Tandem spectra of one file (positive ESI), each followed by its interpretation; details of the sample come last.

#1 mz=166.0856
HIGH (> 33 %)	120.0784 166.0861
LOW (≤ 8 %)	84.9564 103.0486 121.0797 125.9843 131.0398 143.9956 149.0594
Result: Best ion formula, uncertain: C9H12NO2+. A better scan would help confirm this. RT 0.6 min.

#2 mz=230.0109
HIGH (> 33 %)	150.0533 [C8H8NO2+ (loss of SO3)] 230.0116 [C8H8NO5S+ precursor]
MID (8–33 %)	150.0763 151.0562 172.0403
LOW (≤ 8 %)	124.9906 [C2H5O4S+] 136.9298 151.0352 187.9337
Result: Best ion formula, uncertain: C8H8NO5S+. A better scan would help confirm this. RT 0.6 min.

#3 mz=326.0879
HIGH (> 33 %)	150.0531 [C8H8NO2+] 326.0879 [C14H16NO8+ precursor]
MID (8–33 %)	151.0552
LOW (≤ 8 %)	113.0140 116.0678 121.0192 122.0564 161.0385 193.9913 199.0072 252.0607 256.9073 280.0860 324.0373
Result: Ion C14H16NO8+, likely [M+H]+ of C14H15NO8; structure open. Class: Organooxygen compounds. RT 0.5 min.

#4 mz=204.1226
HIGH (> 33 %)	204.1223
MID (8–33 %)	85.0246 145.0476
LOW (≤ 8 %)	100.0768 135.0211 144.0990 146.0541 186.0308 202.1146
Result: The ion is C9H18NO4+. A better scan would help confirm this. RT 0.3 min.

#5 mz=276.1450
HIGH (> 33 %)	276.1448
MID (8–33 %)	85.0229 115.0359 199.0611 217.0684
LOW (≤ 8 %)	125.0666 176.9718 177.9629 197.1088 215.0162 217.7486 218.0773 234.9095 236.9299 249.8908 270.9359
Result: Best ion formula, uncertain: C12H22NO6+. A better scan would help confirm this. RT 0.4 min.

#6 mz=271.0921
HIGH (> 33 %)	139.0488 [C6H7N2O2+]
MID (8–33 %)	140.0480 [C10H6N+] 271.0888 [C11H15N2O6+ precursor]
LOW (≤ 8 %)	122.0215 [C6H4NO2+] 133.0488 [C5H9O4+] 135.0420 141.1107 213.9728 223.0104 229.9346 240.1188
Result: Ion C11H15N2O6+, likely [M+H]+ of C11H14N2O6; structure open. RT 0.5 min.
Structure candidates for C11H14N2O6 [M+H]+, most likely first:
  1 Beta-ribofuranosylpyridin-4-one 3-carboxamide, NC(=O)c1cn(C2OC(CO)C(O)C2O)ccc1=O (0.12)
  none of these (0.88)

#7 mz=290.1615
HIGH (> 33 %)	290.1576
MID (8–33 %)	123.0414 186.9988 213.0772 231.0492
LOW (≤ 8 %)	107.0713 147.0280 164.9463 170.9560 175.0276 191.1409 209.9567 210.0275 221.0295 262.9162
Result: Best ion formula, uncertain: C13H24NO6+. A better scan would help confirm this. RT 0.8 min.

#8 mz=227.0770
HIGH (> 33 %)	185.0661 [C6H9N4O3+ (loss of C2H2O)]
MID (8–33 %)	157.0724 181.0714 [C7H9N4O2+ (loss of CH2O2)] 209.0672 [C8H9N4O3+ (loss of H2O)] 227.0755 [C8H11N4O4+ precursor]
LOW (≤ 8 %)	116.0657 140.0449 [C5H6N3O2+ (loss of C3H5NO2)] 142.0821 158.0808 167.0545 [C6H7N4O2+ (loss of C2H4O2)] 170.0779 186.0673 199.0844 210.0701
Result: Likely 5-Acetylamino-6-formylamino-3-methyluracil, CC(=O)Nc1c(NC=O)[nH]c(=O)n(C)c1=O (C8H10N4O4, [M+H]+). Class: Organonitrogen compounds. RT 0.4 min.
Structure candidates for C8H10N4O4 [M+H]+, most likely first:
  5-Acetylamino-6-formylamino-3-methyluracil, CC(=O)Nc1c(NC=O)[nH]c(=O)n(C)c1=O (0.78)
  none of these (0.22)

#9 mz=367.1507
HIGH (> 33 %)	230.0826 247.1073 [C13H15N2O3+] 365.1377 367.1510 [C17H23N2O7+ precursor]
MID (8–33 %)	229.0920 231.0839 314.0988 [C17H16NO5+ (loss of 2 H2O + NH3)] 349.1363 [C17H21N2O6+ (loss of H2O)] 350.1222 [C17H20NO7+ (loss of NH3)]
LOW (≤ 8 %)	136.0434 144.0830 156.0741 168.0787 [C12H10N+] 172.0741 [C11H10NO+] 182.0600 [C12H8NO+] 184.0757 [C12H10NO+] 188.0738 203.0823 [C11H11N2O2+] 208.0771 214.0889 [C6H16NO7+] 215.0847 [C5H15N2O7+] 250.0916 [C9H16NO7+] 252.0971 255.0838 [C12H15O6+] 258.1147 265.9035 271.1089 [C15H15N2O3+ (loss of C2H8O4)] 272.0847 276.1010 276.1260 284.0877 294.1322 [C15H20NO5+ (loss of C2H3NO2)] 296.0956 301.2922 307.0190 332.1108 [C17H18NO6+ (loss of H2O + NH3)]
Result: [M+H]+ of C17H22N2O7; a weak lead is Tryptophan 2-C-mannoside, NC(Cc1c(C2OC(CO)C(O)C(O)C2O)[nH]c2ccccc12)C(=O)O or something close to it. RT 0.6 min.
Structure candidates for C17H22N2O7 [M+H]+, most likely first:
  Tryptophan 2-C-mannoside, NC(Cc1c(C2OC(CO)C(O)C(O)C2O)[nH]c2ccccc12)C(=O)O (0.39)
  O=C(O)C1Cc2c([nH]c3ccccc23)C(C(O)C(O)C(O)C(O)CO)N1 (0.09)
  none of these (0.52)

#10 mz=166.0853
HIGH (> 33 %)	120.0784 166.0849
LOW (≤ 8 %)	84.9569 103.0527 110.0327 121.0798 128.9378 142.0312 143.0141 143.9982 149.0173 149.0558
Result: The ion is C9H12NO2+. A better scan would help confirm this. RT 0.6 min.

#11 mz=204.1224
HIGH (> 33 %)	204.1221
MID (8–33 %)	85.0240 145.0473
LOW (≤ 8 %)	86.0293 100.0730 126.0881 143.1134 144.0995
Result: The ion is C9H18NO4+. RT 0.3 min.

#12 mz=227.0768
HIGH (> 33 %)	181.0717 [C7H9N4O2+ (loss of CH2O2)] 185.0670 [C6H9N4O3+ (loss of C2H2O)]
MID (8–33 %)	157.0710 [C5H9N4O2+ (loss of C3H2O2)] 167.0598 186.0696 209.0663 [C8H9N4O3+ (loss of H2O)] 227.0745 [C8H11N4O4+ precursor]
LOW (≤ 8 %)	84.0349 99.0766 138.9639 142.0796 146.9652 180.0063 182.0511 191.0849 199.0835 207.0328 218.9589
Result: Likely 5-Acetylamino-6-formylamino-3-methyluracil, CC(=O)Nc1c(NC=O)[nH]c(=O)n(C)c1=O (C8H10N4O4, [M+H]+). Class: Organonitrogen compounds. RT 0.4 min.
Structure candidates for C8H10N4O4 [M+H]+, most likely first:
  5-Acetylamino-6-formylamino-3-methyluracil, CC(=O)Nc1c(NC=O)[nH]c(=O)n(C)c1=O (0.79)
  none of these (0.21)

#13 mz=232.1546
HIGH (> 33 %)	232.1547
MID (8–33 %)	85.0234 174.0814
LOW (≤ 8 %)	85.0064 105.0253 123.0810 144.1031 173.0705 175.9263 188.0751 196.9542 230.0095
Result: Best ion formula, uncertain: C11H22NO4+. RT 0.9 min.

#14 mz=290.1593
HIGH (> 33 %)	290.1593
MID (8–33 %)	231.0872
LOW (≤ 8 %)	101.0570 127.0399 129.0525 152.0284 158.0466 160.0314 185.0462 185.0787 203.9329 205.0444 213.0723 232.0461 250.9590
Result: The ion is C13H24NO6+. A better scan would help confirm this. RT 0.8 min.

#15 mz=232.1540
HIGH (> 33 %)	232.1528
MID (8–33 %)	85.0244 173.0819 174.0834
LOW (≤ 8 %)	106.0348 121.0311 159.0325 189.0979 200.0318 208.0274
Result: The ion is C11H22NO4+. RT 1.0 min.

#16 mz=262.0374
HIGH (> 33 %)	216.0317 [C8H10NO4S+ (loss of CH2O2)]
MID (8–33 %)	136.0730 165.0519 217.0354 262.0383 [C9H12NO6S+ precursor]
LOW (≤ 8 %)	85.0240 90.0525 102.0506 118.0425 119.0498 [C8H7O+] 123.0434 136.0434 163.0070 182.0816 189.1565 198.0532 202.9986 [C7H7O5S+ (loss of C2H5NO)] 203.0552 215.9955 [C7H6NO5S+ (loss of C2H6O)] 216.1358 216.9967 245.0097 [C9H9O6S+ (loss of NH3)] 245.0773 245.1413
Result: Likely tyrosine O-sulfate, NC(Cc1ccc(OS(=O)(=O)O)cc1)C(=O)O (C9H11NO6S, [M+H]+). Class: Carboxylic acids and derivatives. RT 0.4 min.
Structure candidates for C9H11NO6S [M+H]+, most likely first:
  tyrosine O-sulfate, NC(Cc1ccc(OS(=O)(=O)O)cc1)C(=O)O (0.71)
  none of these (0.29)

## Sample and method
Organism or sample type: Homo sapiens
Mass spectrometer: maXis
This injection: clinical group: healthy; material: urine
Data set: DrugMetabolism
Accession: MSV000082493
